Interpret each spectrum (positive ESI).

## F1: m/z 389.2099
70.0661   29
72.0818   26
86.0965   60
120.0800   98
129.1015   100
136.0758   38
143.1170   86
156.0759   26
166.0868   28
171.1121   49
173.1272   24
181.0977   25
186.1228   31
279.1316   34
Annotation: Fragments with one fitting formula: 166.0868 C9H12NO2+, 156.0759 C6H10N3O2+, 136.0758 C8H10NO+, 86.0965 C5H12N+. RT 188 s.

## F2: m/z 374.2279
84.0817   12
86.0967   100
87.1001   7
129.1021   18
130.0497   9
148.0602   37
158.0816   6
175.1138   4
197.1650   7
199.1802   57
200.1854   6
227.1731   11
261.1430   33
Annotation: Tentatively Ile-Ile-Glu, CCC(C)C(N)C(=O)NC(C(=O)NC(CCC(=O)O)C(=O)O)C(C)CC or a related isomer (C17H31N3O6, [M+H]+). RT 129 s.
Annotated peaks: 86.0967 C5H12N+; 130.0497 C5H8NO3+; 148.0602 C5H10NO4+; 158.0816 C7H12NO3+; 197.1650 C11H21N2O+; 199.1802 C11H23N2O+; 261.1430 C11H21N2O5+
Chance of each structure for C17H31N3O6 [M+H]+: Ile-Ile-Glu, CCC(C)C(N)C(=O)NC(C(=O)NC(CCC(=O)O)C(=O)O)C(C)CC (0.16); Leu-Leu-Glu, CC(C)CC(N)C(=O)NC(CC(C)C)C(=O)NC(CCC(=O)O)C(=O)O (0.10); Ile-Leu-Glu, CCC(C)C(N)C(=O)NC(CC(C)C)C(=O)NC(CCC(=O)O)C(=O)O (0.07); Leu-Ile-Glu, CCC(C)C(NC(=O)C(N)CC(C)C)C(=O)NC(CCC(=O)O)C(=O)O (0.05); something else (0.62)

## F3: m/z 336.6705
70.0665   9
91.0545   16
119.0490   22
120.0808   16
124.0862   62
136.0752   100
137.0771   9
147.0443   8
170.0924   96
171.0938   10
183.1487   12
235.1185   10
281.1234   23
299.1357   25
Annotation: Fragments with one fitting formula: 124.0862 C6H10N3+, 91.0545 C7H7+. RT 127 s.

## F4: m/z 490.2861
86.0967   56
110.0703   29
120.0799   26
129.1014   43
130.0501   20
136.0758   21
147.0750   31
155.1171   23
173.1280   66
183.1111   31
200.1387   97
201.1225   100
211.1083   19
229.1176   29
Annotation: Fragments with one fitting formula: 147.0750 C5H11N2O3+, 136.0758 C8H10NO+, 130.0501 C5H8NO3+, 110.0703 C5H8N3+, 86.0967 C5H12N+. RT 187 s.

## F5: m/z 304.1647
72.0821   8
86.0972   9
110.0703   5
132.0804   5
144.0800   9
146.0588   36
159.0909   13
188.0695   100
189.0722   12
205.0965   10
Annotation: Tentatively Val-trp, CC(C)C(N)C(=O)NC(Cc1c[nH]c2ccccc12)C(=O)O or a related isomer (C16H21N3O3, [M+H]+). RT 170 s.
Annotated peaks: 86.0972 C5H12N+; 110.0703 C5H8N3+; 132.0804 C9H10N+; 144.0800 C10H10N+; 146.0588 C9H8NO+; 159.0909 C10H11N2+; 188.0695 C11H10NO2+; 205.0965 C11H13N2O2+ (loss of C5H9NO)
Chance of each structure for C16H21N3O3 [M+H]+: Val-trp, CC(C)C(N)C(=O)NC(Cc1c[nH]c2ccccc12)C(=O)O (0.62); 2-(2-aminopentanoylamino)-3-(1H-indol-3-yl)propanoic acid, CCCC(N)C(=O)NC(Cc1c[nH]c2ccccc12)C(=O)O (0.07); tryptophylvaline, CC(C)C(NC(=O)C(N)Cc1c[nH]c2ccccc12)C(=O)O (0.04); something else (0.27)

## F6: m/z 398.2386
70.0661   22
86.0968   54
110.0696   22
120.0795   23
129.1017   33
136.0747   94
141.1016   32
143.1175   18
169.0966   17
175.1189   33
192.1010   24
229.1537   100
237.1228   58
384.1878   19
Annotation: Best ion formula, uncertain: C18H32N5O5+. The call may need more than this one scan. RT 189 s.
Annotated peaks: 86.0968 C5H12N+; 136.0747 C8H10NO+; 141.1016 C7H13N2O+; 143.1175 C7H15N2O+; 169.0966 C8H13N2O2+; 175.1189 C6H15N4O2+; 192.1010 C11H14NO2+; 229.1537 C11H21N2O3+; 237.1228 C12H17N2O3+

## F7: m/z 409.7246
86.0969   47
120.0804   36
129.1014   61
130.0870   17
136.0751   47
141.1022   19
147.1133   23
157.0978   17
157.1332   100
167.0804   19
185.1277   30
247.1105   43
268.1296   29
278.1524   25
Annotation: Fragments with one fitting formula: 141.1022 C7H13N2O+, 86.0969 C5H12N+. RT 177 s.

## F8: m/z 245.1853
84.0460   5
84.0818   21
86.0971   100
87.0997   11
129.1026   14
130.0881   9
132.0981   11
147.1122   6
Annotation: Tentatively Leucylleucine, CC(C)CC(N)C(=O)NC(CC(C)C)C(=O)O or a related isomer (C12H24N2O3, [M+H]+). Likely class: Carboxylic acids and derivatives. A better scan would help confirm this. RT 135 s.
Annotated peaks: 86.0971 C5H12N+; 147.1122 C6H15N2O2+ (loss of C6H10O)
Chance of each structure for C12H24N2O3 [M+H]+: Leucylleucine, CC(C)CC(N)C(=O)NC(CC(C)C)C(=O)O (0.19); H-Leu-Ile-OH, CCC(C)C(NC(=O)C(N)CC(C)C)C(=O)O (0.09); H-Ile-Leu-OH, CCC(C)C(N)C(=O)NC(CC(C)C)C(=O)O (0.05); Isoleucylisoleucine, CCC(C)C(N)C(=O)NC(C(=O)O)C(C)CC (0.03); something else (0.64)

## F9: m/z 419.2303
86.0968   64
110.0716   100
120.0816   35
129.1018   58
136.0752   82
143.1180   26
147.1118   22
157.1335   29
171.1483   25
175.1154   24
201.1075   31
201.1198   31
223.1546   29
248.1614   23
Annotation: Fragments with one fitting formula: 157.1335 C8H17N2O+, 147.1118 C6H15N2O2+, 143.1180 C7H15N2O+, 86.0968 C5H12N+. RT 194 s.

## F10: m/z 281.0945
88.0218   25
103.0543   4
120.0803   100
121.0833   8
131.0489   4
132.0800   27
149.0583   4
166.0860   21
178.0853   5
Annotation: [M+H]+ of C13H16N2O3S; probably 3-phenyl-2-(1,3-thiazolidine-4-carbonylamino)propanoic acid, O=C(O)C(Cc1ccccc1)NC(=O)C1CSCN1 or a near isomer. Likely class: Carboxylic acids and derivatives. RT 188 s.
Annotated peaks: 88.0218 C3H6NS+; 103.0543 C8H7+; 131.0489 C9H7O+; 132.0800 C9H10N+; 149.0583 C9H9O2+; 166.0860 C9H12NO2+; 178.0853 C10H12NO2+
Chance of each structure for C13H16N2O3S [M+H]+: 3-phenyl-2-(1,3-thiazolidine-4-carbonylamino)propanoic acid, O=C(O)C(Cc1ccccc1)NC(=O)C1CSCN1 (0.72); something else (0.28)

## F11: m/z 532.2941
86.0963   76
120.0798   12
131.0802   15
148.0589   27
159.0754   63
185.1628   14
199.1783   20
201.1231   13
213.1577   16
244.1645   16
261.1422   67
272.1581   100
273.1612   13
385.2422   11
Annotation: Fragments with one fitting formula: 159.0754 C6H11N2O3+, 131.0802 C5H11N2O2+, 86.0963 C5H12N+. RT 210 s.

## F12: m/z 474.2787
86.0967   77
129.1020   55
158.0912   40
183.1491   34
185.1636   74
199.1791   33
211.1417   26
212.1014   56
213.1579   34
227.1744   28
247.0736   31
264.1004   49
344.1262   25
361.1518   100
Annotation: Fragments with one fitting formula: 158.0912 C6H12N3O2+, 86.0967 C5H12N+. RT 201 s.

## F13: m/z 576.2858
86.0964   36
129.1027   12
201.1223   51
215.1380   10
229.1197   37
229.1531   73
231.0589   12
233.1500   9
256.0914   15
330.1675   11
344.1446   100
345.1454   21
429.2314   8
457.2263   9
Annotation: Fragments with one fitting formula: 86.0964 C5H12N+. RT 181 s.

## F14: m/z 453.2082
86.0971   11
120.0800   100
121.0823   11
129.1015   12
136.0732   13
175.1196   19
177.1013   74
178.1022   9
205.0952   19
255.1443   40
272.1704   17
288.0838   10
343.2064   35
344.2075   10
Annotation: Fragments with one fitting formula: 86.0971 C5H12N+. RT 162 s.

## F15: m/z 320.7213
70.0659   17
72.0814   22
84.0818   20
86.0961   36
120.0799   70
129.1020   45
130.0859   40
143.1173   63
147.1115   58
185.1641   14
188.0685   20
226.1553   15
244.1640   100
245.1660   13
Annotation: Fragments with one fitting formula: 86.0961 C5H12N+, 72.0814 C4H10N+, 70.0659 C4H8N+. RT 204 s.

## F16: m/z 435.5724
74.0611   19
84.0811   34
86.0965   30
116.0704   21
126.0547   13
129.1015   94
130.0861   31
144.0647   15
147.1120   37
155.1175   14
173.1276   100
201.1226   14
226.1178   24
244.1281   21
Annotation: Fragments with one fitting formula: 147.1120 C6H15N2O2+, 144.0647 C6H10NO3+, 116.0704 C5H10NO2+, 86.0965 C5H12N+, 84.0811 C5H10N+. RT 173 s.

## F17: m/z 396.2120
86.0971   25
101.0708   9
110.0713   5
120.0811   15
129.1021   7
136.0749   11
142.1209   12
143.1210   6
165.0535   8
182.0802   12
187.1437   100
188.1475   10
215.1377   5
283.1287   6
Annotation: C19H30N3O6+; most likely C19H29N3O6 as [M+H]+. No structure assigned. Likely class: Polypeptides. RT 169 s.
Annotated peaks: 86.0971 C5H12N+; 101.0708 C4H9N2O+; 110.0713 C5H8N3+; 136.0749 C8H10NO+; 165.0535 C9H9O3+; 182.0802 C9H12NO3+; 187.1437 C9H19N2O2+; 215.1377 C10H19N2O3+; 283.1287 C13H19N2O5+
Chance of each structure for C19H29N3O6 [M+H]+: Thr-Ile-Tyr, CCC(C)C(NC(=O)C(N)C(C)O)C(=O)NC(Cc1ccc(O)cc1)C(=O)O (0.08); Thr-Leu-Tyr, CC(C)CC(NC(=O)C(N)C(C)O)C(=O)NC(Cc1ccc(O)cc1)C(=O)O (0.07); something else (0.85)

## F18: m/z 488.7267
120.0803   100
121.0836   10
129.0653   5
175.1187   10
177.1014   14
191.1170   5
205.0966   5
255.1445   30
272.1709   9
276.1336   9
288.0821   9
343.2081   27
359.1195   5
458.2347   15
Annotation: Fragments with one fitting formula: 129.0653 C5H9N2O2+. RT 176 s.

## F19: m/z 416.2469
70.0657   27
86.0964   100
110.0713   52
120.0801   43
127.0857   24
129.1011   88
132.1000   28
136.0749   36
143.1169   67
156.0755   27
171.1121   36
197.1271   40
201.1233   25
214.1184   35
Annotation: Fragments with one fitting formula: 86.0964 C5H12N+, 70.0657 C4H8N+. RT 201 s.

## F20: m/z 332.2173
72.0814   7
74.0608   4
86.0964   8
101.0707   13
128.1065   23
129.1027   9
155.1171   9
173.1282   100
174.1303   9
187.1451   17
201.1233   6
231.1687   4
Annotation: C15H30N3O5+; most likely C15H29N3O5 as [M+H]+. No structure assigned. RT 150 s.
Annotated peaks: 72.0814 C4H10N+; 74.0608 C3H8NO+; 86.0964 C5H12N+; 101.0707 C4H9N2O+; 128.1065 C7H14NO+; 155.1171 C8H15N2O+; 173.1282 C8H17N2O2+; 201.1233 C9H17N2O3+; 231.1687 C11H23N2O3+
Chance of each structure for C15H29N3O5 [M+H]+: Thr-Val-Ile, CCC(C)C(NC(=O)C(NC(=O)C(N)C(C)O)C(C)C)C(=O)O (0.19); Thr-Val-Leu, CC(C)CC(NC(=O)C(NC(=O)C(N)C(C)O)C(C)C)C(=O)O (0.17); something else (0.64)

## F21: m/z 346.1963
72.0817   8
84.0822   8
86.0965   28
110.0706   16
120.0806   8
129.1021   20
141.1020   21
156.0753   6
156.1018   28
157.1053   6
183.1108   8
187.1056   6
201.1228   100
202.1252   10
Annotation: C15H28N3O6+; most likely C15H27N3O6 as [M+H]+. No structure assigned. RT 177 s.
Annotated peaks: 86.0965 C5H12N+; 110.0706 C5H8N3+; 141.1020 C7H13N2O+; 156.0753 C6H10N3O2+; 156.1018 C8H14NO2+; 201.1228 C9H17N2O3+
Chance of each structure for C15H27N3O6 [M+H]+: Asp-Ile-Val, CCC(C)C(NC(=O)C(N)CC(=O)O)C(=O)NC(C(=O)O)C(C)C (0.15); Asp-Leu-Val, CC(C)CC(NC(=O)C(N)CC(=O)O)C(=O)NC(C(=O)O)C(C)C (0.12); something else (0.73)

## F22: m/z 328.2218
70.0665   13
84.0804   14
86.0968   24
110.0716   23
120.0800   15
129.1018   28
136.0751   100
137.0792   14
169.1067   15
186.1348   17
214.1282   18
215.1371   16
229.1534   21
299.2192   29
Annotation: Tentatively Ile-Pro-Val, CCC(C)C(N)C(=O)N1CCCC1C(=O)NC(C(=O)O)C(C)C or a related isomer (C16H29N3O4, [M+H]+). A better scan would help confirm this. RT 180 s.
Annotated peaks: 84.0804 C5H10N+; 86.0968 C5H12N+; 110.0716 C5H8N3+; 136.0751 C8H10NO+; 215.1371 C10H19N2O3+; 229.1534 C11H21N2O3+ (loss of C5H9NO)
Chance of each structure for C16H29N3O4 [M+H]+: Leu-Pro-Val, CC(C)CC(N)C(=O)N1CCCC1C(=O)NC(C(=O)O)C(C)C (0.25); Ile-Pro-Val, CCC(C)C(N)C(=O)N1CCCC1C(=O)NC(C(=O)O)C(C)C (0.20); something else (0.55)

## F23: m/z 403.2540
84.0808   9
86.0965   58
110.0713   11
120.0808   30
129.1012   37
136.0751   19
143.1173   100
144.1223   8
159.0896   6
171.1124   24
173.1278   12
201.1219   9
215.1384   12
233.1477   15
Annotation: C18H35N4O6+; most likely C18H34N4O6 as [M+H]+. No structure assigned. RT 194 s.
Annotated peaks: 84.0808 C5H10N+; 86.0965 C5H12N+; 110.0713 C5H8N3+; 136.0751 C8H10NO+; 143.1173 C7H15N2O+; 171.1124 C8H15N2O2+; 173.1278 C8H17N2O2+; 201.1219 C9H17N2O3+; 215.1384 C10H19N2O3+; 233.1477 C10H21N2O4+

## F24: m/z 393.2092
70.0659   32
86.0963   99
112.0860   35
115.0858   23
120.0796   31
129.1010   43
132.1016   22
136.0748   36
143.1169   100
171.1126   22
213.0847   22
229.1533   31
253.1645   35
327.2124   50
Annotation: Fragments with one fitting formula: 115.0858 C5H11N2O+, 112.0860 C5H10N3+, 86.0963 C5H12N+, 70.0659 C4H8N+. RT 202 s.

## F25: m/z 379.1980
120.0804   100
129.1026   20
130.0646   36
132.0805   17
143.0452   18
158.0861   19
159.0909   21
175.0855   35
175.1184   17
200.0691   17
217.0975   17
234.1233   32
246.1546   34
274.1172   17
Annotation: Fragments with one fitting formula: 159.0909 C10H11N2+, 132.0805 C9H10N+, 130.0646 C9H8N+. RT 185 s.

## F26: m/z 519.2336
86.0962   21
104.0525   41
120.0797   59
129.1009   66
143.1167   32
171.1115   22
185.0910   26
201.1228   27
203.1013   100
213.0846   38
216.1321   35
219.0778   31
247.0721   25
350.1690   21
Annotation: Fragments with one fitting formula: 86.0962 C5H12N+. RT 208 s.

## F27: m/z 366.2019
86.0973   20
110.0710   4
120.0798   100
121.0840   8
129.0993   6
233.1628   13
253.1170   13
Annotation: C18H28N3O5+; most likely C18H27N3O5 as [M+H]+. No structure assigned. Likely class: Polypeptides. RT 142 s.
Annotated peaks: 110.0710 C5H8N3+; 233.1628 C14H21N2O+; 253.1170 C12H17N2O4+
Chance of each structure for C18H27N3O5 [M+H]+: Phe-Leu-Ser, CC(C)CC(NC(=O)C(N)Cc1ccccc1)C(=O)NC(CO)C(=O)O (0.07); Phe-Ile-Ser, CCC(C)C(NC(=O)C(N)Cc1ccccc1)C(=O)NC(CO)C(=O)O (0.05); something else (0.88)

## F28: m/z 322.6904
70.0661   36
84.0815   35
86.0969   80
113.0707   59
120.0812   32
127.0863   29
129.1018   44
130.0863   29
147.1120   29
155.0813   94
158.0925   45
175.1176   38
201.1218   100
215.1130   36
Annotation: Fragments with one fitting formula: 113.0707 C5H9N2O+, 86.0969 C5H12N+, 84.0815 C5H10N+. RT 183 s.

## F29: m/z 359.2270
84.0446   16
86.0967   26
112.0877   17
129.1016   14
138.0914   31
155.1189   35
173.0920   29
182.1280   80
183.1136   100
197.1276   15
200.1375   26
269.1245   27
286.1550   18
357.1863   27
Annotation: Composition C16H31N4O5+; not identified further. RT 136 s.
Annotated peaks: 84.0446 C4H6NO+; 86.0967 C5H12N+; 138.0914 C8H12NO+; 173.0920 C7H13N2O3+; 182.1280 C9H16N3O+; 197.1276 C10H17N2O2+; 200.1375 C9H18N3O2+; 269.1245 C13H19NO5+•

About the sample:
Source given for the study: food metagenome
MS platform: maXis
Sample: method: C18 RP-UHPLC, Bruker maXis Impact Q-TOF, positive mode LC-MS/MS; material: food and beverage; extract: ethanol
Project: Global Foodomics dataset 3500
Keywords: food
